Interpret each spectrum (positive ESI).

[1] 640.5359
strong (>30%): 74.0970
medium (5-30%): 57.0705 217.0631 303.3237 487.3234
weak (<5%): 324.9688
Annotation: Not annotated. Elutes at 10.9 min.

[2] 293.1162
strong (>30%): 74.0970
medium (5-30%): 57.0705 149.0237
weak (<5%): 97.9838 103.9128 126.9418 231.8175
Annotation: Tentative formulas, best first: C11H21N2O5S+ 0.52; C14H18ClN4O+ 0.10. If right, neutral C11H20N2O5S, [M+H]+. Assuming C11H21N2O5S+: peaks explained: 149.0237 C8H5O3+, 74.0970 C4H12N+, 57.0705 C4H9+. Elutes at 10.9 min.

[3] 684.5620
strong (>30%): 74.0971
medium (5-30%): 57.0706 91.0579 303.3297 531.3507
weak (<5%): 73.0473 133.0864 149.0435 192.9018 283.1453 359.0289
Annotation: No confident match or formula. Elutes at 10.9 min.

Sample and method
Acquired on: Q Exactive HF
Preparation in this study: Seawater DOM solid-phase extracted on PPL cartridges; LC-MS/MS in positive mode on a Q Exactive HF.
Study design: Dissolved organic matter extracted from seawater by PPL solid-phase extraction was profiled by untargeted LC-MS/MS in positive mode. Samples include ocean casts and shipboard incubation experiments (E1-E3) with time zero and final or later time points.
Method: LC-MS/MS positive mode, Q Exactive HF
Run type: pooled QC
Data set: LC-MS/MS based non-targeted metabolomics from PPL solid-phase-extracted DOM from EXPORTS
